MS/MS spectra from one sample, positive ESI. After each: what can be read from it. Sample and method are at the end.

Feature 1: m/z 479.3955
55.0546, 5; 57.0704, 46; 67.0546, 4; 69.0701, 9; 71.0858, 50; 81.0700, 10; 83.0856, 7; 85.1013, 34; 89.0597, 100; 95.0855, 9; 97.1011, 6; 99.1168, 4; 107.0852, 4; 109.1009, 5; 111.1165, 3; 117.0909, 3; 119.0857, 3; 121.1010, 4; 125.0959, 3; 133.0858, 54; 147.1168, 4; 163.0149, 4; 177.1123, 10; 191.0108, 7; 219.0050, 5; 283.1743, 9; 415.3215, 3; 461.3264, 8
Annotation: [M+H]+ of C26H54O7; a weak lead is 3,6,9,12,15,18-Hexaoxadotriacontan-1-ol, CCCCCCCCCCCCCCOCCOCCOCCOCCOCCOCCO or something close to it. Retention time: 7.4 min.
Peak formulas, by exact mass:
- 55.0546 C4H7+
- 57.0704 C4H9+
- 69.0701 C5H9+
- 71.0858 C5H11+
- 81.0700 C6H9+
- 83.0856 C6H11+
- 85.1013 C6H13+
- 95.0855 C7H11+
- 97.1011 C7H13+
- 99.1168 C7H15+
- 107.0852 C8H11+
- 109.1009 C8H13+
- 147.1168 C11H15+
- 283.1743 C12H27O7+
Structure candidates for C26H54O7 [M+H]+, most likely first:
- 3,6,9,12,15,18-Hexaoxadotriacontan-1-ol, CCCCCCCCCCCCCCOCCOCCOCCOCCOCCOCCO 0.64
- not listed 0.36

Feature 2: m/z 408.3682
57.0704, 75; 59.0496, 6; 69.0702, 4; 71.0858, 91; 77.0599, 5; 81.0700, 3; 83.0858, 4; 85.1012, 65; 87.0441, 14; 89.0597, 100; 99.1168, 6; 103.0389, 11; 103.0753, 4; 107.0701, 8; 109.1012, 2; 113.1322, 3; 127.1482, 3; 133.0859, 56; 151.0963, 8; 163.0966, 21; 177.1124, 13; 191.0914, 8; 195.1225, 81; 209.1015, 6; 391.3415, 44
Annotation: [M+NH4]+ of C22H46O5; a weak lead is 2-[2-[2-(2-tetradecoxyethoxy)ethoxy]ethoxy]ethanol, CCCCCCCCCCCCCCOCCOCCOCCOCCO or something close to it. Retention time: 7.4 min.
Peak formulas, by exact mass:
- 57.0704 C4H9+
- 59.0496 C3H7O+
- 71.0858 C5H11+
- 77.0599 C3H9O2+
- 83.0858 C6H11+
- 85.1012 C6H13+
- 87.0441 C4H7O2+
- 99.1168 C7H15+
- 103.0389 C4H7O3+
- 103.0753 C5H11O2+
- 107.0701 C4H11O3+
- 151.0963 C6H15O4+
- 163.0966 C7H15O4+
- 195.1225 C8H19O5+
- 391.3415 C22H47O5+ (loss of NH3)
Structure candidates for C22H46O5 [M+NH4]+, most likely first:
- 2-[2-[2-(2-tetradecoxyethoxy)ethoxy]ethoxy]ethanol, CCCCCCCCCCCCCCOCCOCCOCCOCCO 0.68
- not listed 0.32

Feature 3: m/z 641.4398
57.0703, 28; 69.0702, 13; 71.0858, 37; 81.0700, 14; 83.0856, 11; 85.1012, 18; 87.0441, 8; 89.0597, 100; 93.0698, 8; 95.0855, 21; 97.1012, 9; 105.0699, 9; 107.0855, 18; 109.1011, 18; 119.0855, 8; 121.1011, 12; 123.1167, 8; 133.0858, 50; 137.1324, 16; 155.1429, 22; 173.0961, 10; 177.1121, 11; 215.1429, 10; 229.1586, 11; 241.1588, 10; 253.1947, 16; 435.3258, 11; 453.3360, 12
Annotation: Ion formula probably C39H61O7+. Another ion of the same compound would help confirm this. Retention time: 7.3 min.
Peak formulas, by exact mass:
- 57.0703 C4H9+
- 69.0702 C5H9+
- 71.0858 C5H11+
- 81.0700 C6H9+
- 83.0856 C6H11+
- 85.1012 C6H13+
- 87.0441 C4H7O2+
- 93.0698 C7H9+
- 95.0855 C7H11+
- 97.1012 C7H13+
- 105.0699 C8H9+
- 107.0855 C8H11+
- 109.1011 C8H13+
- 119.0855 C9H11+
- 123.1167 C9H15+
- 137.1324 C10H17+
- 155.1429 C10H19O+
- 173.0961 C12H13O+
- 215.1429 C15H19O+
- 229.1586 C16H21O+
- 241.1588 C17H21O+
- 253.1947 C19H25+
- 435.3258 C30H43O2+
- 453.3360 C30H45O3+

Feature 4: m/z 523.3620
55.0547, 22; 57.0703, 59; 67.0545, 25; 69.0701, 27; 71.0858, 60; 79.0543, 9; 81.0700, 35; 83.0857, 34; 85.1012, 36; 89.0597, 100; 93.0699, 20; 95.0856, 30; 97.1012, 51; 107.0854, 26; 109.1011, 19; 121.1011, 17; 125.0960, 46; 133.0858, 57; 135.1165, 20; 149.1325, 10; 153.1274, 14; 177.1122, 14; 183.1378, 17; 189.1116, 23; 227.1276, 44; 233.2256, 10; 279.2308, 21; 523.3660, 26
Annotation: Ion formula probably C30H51O7+. Another ion of the same compound would help confirm this. Retention time: 7.3 min.
Peak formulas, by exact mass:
- 55.0547 C4H7+
- 57.0703 C4H9+
- 67.0545 C5H7+
- 69.0701 C5H9+
- 71.0858 C5H11+
- 79.0543 C6H7+
- 81.0700 C6H9+
- 83.0857 C6H11+
- 85.1012 C6H13+
- 93.0699 C7H9+
- 95.0856 C7H11+
- 97.1012 C7H13+
- 107.0854 C8H11+
- 109.1011 C8H13+
- 125.0960 C8H13O+
- 135.1165 C10H15+
- 149.1325 C11H17+
- 153.1274 C10H17O+
- 183.1378 C11H19O2+
- 189.1116 C9H17O4+
- 227.1276 C12H19O4+
- 233.2256 C17H29+
- 279.2308 C18H31O2+
- 523.3660 precursor

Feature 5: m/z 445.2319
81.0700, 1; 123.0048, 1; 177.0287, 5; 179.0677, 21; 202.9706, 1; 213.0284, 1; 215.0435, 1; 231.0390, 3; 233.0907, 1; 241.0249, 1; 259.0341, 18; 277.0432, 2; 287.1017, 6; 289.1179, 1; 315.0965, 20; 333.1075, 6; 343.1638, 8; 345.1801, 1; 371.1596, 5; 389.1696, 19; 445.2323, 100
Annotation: [M+Na]+ of C20H39O7P; best candidate, uncertain: dibutyl 2-dibutoxyphosphorylbutanedioate, CCCCOC(=O)CC(C(=O)OCCCC)P(=O)(OCCCC)OCCCC. Retention time: 7.3 min.
Peak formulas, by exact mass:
- 123.0048 C4H4NaO3+
- 177.0287 C4H11NaO4P+
- 179.0677 C8H12NaO3+
- 202.9706 C4H5NaO6P+
- 213.0284 C7H11NaO4P+
- 231.0390 C7H13NaO5P+
- 259.0341 C8H13NaO6P+
- 287.1017 C11H21NaO5P+
- 289.1179 C11H23NaO5P+
- 315.0965 C12H21NaO6P+
- 333.1075 C12H23NaO7P+
- 343.1638 C15H29NaO5P+
- 345.1801 C15H31NaO5P+
- 371.1596 C16H29NaO6P+ (loss of C4H10O)
- 389.1696 C16H31NaO7P+ (loss of C4H8)
- 445.2323 precursor
Structure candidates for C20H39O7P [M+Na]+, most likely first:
- dibutyl 2-dibutoxyphosphorylbutanedioate, CCCCOC(=O)CC(C(=O)OCCCC)P(=O)(OCCCC)OCCCC 0.54
- CC(C)COC(=O)CC(C(=O)OCC(C)C)P(=O)(OCC(C)C)OCC(C)C (in silico) 0.06
- not listed 0.40

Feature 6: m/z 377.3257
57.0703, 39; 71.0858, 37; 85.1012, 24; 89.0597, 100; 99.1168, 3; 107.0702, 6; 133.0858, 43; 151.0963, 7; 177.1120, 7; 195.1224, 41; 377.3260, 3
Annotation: [M+H]+ of C21H44O5; a weak lead is 2-[2-[2-(2-tridecoxyethoxy)ethoxy]ethoxy]ethanol, CCCCCCCCCCCCCOCCOCCOCCOCCO or something close to it. Retention time: 7.4 min.
Peak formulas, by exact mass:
- 57.0703 C4H9+
- 71.0858 C5H11+
- 85.1012 C6H13+
- 107.0702 C4H11O3+
- 151.0963 C6H15O4+
- 195.1224 C8H19O5+
- 377.3260 precursor
Structure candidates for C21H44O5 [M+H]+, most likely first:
- 2-[2-[2-(2-tridecoxyethoxy)ethoxy]ethoxy]ethanol, CCCCCCCCCCCCCOCCOCCOCCOCCO 0.58
- not listed 0.42

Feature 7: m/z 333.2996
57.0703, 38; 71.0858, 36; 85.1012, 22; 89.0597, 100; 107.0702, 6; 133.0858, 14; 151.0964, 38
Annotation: [M+H]+ of C19H40O4; a weak lead is 2-[2-(2-tridecoxyethoxy)ethoxy]ethanol, CCCCCCCCCCCCCOCCOCCOCCO or something close to it. Retention time: 7.4 min.
Peak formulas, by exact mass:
- 57.0703 C4H9+
- 71.0858 C5H11+
- 85.1012 C6H13+
- 107.0702 C4H11O3+
- 151.0964 C6H15O4+
Structure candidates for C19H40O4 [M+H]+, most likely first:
- 2-[2-(2-tridecoxyethoxy)ethoxy]ethanol, CCCCCCCCCCCCCOCCOCCOCCO 0.65
- 2-[2-[2-(11-methyldodecoxy)ethoxy]ethoxy]ethanol, CC(C)CCCCCCCCCCOCCOCCOCCO 0.04
- not listed 0.31

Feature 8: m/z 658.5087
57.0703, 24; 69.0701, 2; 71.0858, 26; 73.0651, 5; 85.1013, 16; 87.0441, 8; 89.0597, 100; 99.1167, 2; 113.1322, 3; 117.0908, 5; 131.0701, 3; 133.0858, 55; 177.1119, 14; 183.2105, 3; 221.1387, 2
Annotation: [M+NH4]+ of C33H68O11; a weak lead is C13-Alcohol-10-ethoxylate, CCCCCCCCCCCCCOCCOCCOCCOCCOCCOCCOCCOCCOCCOCCO or something close to it. Retention time: 7.3 min.
Peak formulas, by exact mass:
- 57.0703 C4H9+
- 71.0858 C5H11+
- 73.0651 C4H9O+
- 85.1013 C6H13+
- 87.0441 C4H7O2+
- 89.0597 C4H9O2+
- 117.0908 C6H13O2+
- 133.0858 C6H13O3+
- 177.1119 C8H17O4+
Structure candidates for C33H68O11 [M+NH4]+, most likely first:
- C13-Alcohol-10-ethoxylate, CCCCCCCCCCCCCOCCOCCOCCOCCOCCOCCOCCOCCOCCOCCO 0.38
- CC(C)CCCCCCCCCCOCCOCCOCCOCCOCCOCCOCCOCCOCCOCCO 0.04
- not listed 0.58

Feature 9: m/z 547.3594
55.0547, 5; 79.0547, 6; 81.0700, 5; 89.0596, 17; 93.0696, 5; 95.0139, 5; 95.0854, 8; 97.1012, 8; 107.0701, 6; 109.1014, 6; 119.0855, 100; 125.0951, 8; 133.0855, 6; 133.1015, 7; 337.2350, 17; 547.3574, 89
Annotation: Low-mass fragments fit 133.1015 C10H13+, 133.0855 C6H13O3+, 119.0855 C9H11+, 109.1014 C8H13+, 107.0701 C4H11O3+, 97.1012 C7H13+, 95.0854 C7H11+, 93.0696 C7H9+, 89.0596 C4H9O2+, 81.0700 C6H9+, 55.0547 C4H7+. Often a marker: 89.0596 (polyethylene glycol unit); isomers are possible. Formula: undetermined. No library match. Retention time: 7.4 min.

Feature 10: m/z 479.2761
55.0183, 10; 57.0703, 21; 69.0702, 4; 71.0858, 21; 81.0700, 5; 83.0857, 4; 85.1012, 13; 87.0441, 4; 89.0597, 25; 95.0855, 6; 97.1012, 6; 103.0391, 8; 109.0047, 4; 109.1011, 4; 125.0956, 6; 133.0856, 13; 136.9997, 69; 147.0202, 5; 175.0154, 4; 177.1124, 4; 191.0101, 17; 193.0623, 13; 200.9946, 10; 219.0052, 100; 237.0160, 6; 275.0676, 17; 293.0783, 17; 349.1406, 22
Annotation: Ion formula probably C28H40NaO5+. This scan alone may not settle the call. Retention time: 7.2 min.
Peak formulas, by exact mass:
- 55.0183 C3H3O+
- 57.0703 C4H9+
- 69.0702 C5H9+
- 71.0858 C5H11+
- 81.0700 C6H9+
- 83.0857 C6H11+
- 85.1012 C6H13+
- 87.0441 C4H7O2+
- 95.0855 C7H11+
- 97.1012 C7H13+
- 103.0391 C4H7O3+
- 125.0956 C8H13O+
- 193.0623 C12H10NaO+
- 293.0783 C16H14NaO4+
- 349.1406 C20H22NaO4+

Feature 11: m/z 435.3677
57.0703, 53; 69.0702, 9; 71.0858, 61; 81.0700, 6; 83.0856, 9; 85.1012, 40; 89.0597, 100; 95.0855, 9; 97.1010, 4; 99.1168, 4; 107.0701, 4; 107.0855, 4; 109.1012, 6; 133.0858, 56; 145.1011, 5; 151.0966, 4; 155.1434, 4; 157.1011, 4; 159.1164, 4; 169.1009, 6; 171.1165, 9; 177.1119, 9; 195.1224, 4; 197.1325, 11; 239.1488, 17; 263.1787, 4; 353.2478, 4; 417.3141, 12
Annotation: [M+H]+ of C24H50O6; a weak lead is CCCCCCCCCCCCCCOCCOCCOCCOCCOCCO or something close to it. Retention time: 7.4 min.
Peak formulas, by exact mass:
- 57.0703 C4H9+
- 69.0702 C5H9+
- 71.0858 C5H11+
- 81.0700 C6H9+
- 83.0856 C6H11+
- 85.1012 C6H13+
- 95.0855 C7H11+
- 99.1168 C7H15+
- 107.0701 C4H11O3+
- 107.0855 C8H11+
- 109.1012 C8H13+
- 145.1011 C11H13+
- 151.0966 C6H15O4+
- 157.1011 C12H13+
- 171.1165 C13H15+
- 195.1224 C8H19O5+
- 239.1488 C10H23O6+
Structure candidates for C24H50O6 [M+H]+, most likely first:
- CCCCCCCCCCCCCCOCCOCCOCCOCCOCCO 0.52
- not listed 0.48

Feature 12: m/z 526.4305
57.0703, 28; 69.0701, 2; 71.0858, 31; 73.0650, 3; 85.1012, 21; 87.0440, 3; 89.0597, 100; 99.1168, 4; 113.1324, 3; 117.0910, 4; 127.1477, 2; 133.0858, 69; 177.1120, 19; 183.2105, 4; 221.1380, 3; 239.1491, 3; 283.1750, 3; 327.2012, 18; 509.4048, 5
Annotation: [M+NH4]+ of C27H56O8; a weak lead is CCCCCCCCCCCCCOCCOCCOCCOCCOCCOCCOCCO or something close to it. Retention time: 7.3 min.
Peak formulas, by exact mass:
- 57.0703 C4H9+
- 71.0858 C5H11+
- 85.1012 C6H13+
- 183.2105 C13H27+
- 327.2012 C14H31O8+
- 509.4048 C27H57O8+ (loss of NH3)
Structure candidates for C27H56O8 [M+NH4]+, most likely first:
- CCCCCCCCCCCCCOCCOCCOCCOCCOCCOCCOCCO 0.70
- CC(C)CCCCCCCCCCOCCOCCOCCOCCOCCOCCOCCO 0.04
- not listed 0.26

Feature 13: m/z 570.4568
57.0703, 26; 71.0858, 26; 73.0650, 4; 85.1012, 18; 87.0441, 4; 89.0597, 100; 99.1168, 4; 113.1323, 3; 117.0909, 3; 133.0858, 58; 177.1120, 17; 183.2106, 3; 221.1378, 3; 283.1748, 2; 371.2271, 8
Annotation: [M+NH4]+ of C29H60O9; a weak lead is CCCCCCCCCCCCCOCCOCCOCCOCCOCCOCCOCCOCCO or something close to it. Retention time: 7.3 min.
Peak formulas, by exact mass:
- 57.0703 C4H9+
- 71.0858 C5H11+
- 85.1012 C6H13+
- 87.0441 C4H7O2+
- 89.0597 C4H9O2+
- 99.1168 C7H15+
- 133.0858 C6H13O3+
- 177.1120 C8H17O4+
- 371.2271 C16H35O9+
Structure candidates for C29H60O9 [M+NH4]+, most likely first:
- CCCCCCCCCCCCCOCCOCCOCCOCCOCCOCCOCCOCCO 0.41
- CC(C)CCCCCCCCCCOCCOCCOCCOCCOCCOCCOCCOCCO 0.10
- not listed 0.49

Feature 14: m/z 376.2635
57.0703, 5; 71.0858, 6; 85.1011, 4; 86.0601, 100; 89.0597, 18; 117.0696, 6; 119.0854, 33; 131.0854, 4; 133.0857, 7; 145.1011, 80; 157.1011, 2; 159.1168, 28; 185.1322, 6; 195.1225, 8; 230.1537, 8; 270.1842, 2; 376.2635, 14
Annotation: Ion formula probably C26H34NO+. Retention time: 7.4 min.
Peak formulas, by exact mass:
- 57.0703 C4H9+
- 71.0858 C5H11+
- 85.1011 C6H13+
- 86.0601 C4H8NO+
- 117.0696 C9H9+
- 119.0854 C9H11+
- 131.0854 C10H11+
- 145.1011 C11H13+
- 159.1168 C12H15+
- 185.1322 C14H17+
- 230.1537 C15H20NO+
- 376.2635 precursor

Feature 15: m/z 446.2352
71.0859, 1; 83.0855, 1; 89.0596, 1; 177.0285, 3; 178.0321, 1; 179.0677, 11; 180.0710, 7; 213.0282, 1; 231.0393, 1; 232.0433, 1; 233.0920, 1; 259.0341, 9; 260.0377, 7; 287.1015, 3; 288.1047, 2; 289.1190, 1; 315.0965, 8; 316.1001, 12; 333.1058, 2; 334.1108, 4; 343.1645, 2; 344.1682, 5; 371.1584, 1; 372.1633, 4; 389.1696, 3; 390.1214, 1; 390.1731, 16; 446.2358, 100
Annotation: Ion formula C20H39NaO7P+; adduct and structure open. What was isolated is the M+1 isotope of that ion. Retention time: 7.3 min.

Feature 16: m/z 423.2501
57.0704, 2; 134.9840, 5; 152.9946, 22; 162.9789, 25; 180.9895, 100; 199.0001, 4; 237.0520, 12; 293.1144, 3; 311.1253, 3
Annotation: [M+H]+ of C20H39O7P; best candidate, uncertain: dibutyl 2-dibutoxyphosphorylbutanedioate, CCCCOC(=O)CC(C(=O)OCCCC)P(=O)(OCCCC)OCCCC. Retention time: 7.3 min.
Peak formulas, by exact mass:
- 134.9840 C3H4O4P+
- 152.9946 C3H6O5P+
- 162.9789 C4H4O5P+
- 180.9895 C4H6O6P+
- 199.0001 C4H8O7P+
- 237.0520 C8H14O6P+
Structure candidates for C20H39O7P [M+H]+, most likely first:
- dibutyl 2-dibutoxyphosphorylbutanedioate, CCCCOC(=O)CC(C(=O)OCCCC)P(=O)(OCCCC)OCCCC 0.63
- not listed 0.37

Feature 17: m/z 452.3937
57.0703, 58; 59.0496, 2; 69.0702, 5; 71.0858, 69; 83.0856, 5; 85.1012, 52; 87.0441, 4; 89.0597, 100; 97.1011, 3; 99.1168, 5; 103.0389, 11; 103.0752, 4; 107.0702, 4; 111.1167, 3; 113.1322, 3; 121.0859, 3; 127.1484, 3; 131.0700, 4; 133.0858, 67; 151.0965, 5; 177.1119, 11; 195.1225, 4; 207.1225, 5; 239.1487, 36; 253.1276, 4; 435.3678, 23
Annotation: [M+NH4]+ of C24H50O6; a weak lead is CCCCCCCCCCCCCCOCCOCCOCCOCCOCCO or something close to it. Retention time: 7.4 min.
Peak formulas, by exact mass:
- 57.0703 C4H9+
- 69.0702 C5H9+
- 71.0858 C5H11+
- 83.0856 C6H11+
- 85.1012 C6H13+
- 87.0441 C4H7O2+
- 99.1168 C7H15+
- 103.0389 C4H7O3+
- 103.0752 C5H11O2+
- 151.0965 C6H15O4+
- 207.1225 C9H19O5+
- 239.1487 C10H23O6+
- 435.3678 C24H51O6+ (loss of NH3)
Structure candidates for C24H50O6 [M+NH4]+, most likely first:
- CCCCCCCCCCCCCCOCCOCCOCCOCCOCCO 0.54
- not listed 0.46

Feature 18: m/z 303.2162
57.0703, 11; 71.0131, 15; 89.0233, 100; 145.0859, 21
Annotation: [M+H]+ of C16H30O5; best candidate, uncertain: dibutyl 2-butoxybutanedioate, CCCCOC(=O)CC(OCCCC)C(=O)OCCCC. Retention time: 7.3 min.
Peak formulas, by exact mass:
- 57.0703 C4H9+
- 71.0131 C3H3O2+
- 89.0233 C3H5O3+
- 145.0859 C7H13O3+
Structure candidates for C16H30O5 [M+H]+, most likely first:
- dibutyl 2-butoxybutanedioate, CCCCOC(=O)CC(OCCCC)C(=O)OCCCC 0.60
- bis(2-methylpropyl) 2-(2-methylpropoxy)butanedioate, CC(C)COC(=O)CC(OCC(C)C)C(=O)OCC(C)C 0.09
- not listed 0.31

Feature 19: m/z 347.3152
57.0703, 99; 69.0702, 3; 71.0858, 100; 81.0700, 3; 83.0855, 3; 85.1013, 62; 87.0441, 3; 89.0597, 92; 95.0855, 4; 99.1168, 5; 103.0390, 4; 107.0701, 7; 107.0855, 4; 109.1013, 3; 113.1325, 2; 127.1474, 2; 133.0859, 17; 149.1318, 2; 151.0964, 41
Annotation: [M+H]+ of C20H42O4; probably 2-[2-(2-tetradecoxyethoxy)ethoxy]ethanol, CCCCCCCCCCCCCCOCCOCCOCCO or a near isomer. Retention time: 7.4 min.
Peak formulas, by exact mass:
- 57.0703 C4H9+
- 71.0858 C5H11+
- 85.1013 C6H13+
- 95.0855 C7H11+
- 99.1168 C7H15+
- 107.0701 C4H11O3+
- 107.0855 C8H11+
- 151.0964 C6H15O4+
Structure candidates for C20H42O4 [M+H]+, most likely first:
- 2-[2-(2-tetradecoxyethoxy)ethoxy]ethanol, CCCCCCCCCCCCCCOCCOCCOCCO 0.70
- not listed 0.30

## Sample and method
Source given for the study: environmental samples
Mass spectrometer: Q Exactive
Study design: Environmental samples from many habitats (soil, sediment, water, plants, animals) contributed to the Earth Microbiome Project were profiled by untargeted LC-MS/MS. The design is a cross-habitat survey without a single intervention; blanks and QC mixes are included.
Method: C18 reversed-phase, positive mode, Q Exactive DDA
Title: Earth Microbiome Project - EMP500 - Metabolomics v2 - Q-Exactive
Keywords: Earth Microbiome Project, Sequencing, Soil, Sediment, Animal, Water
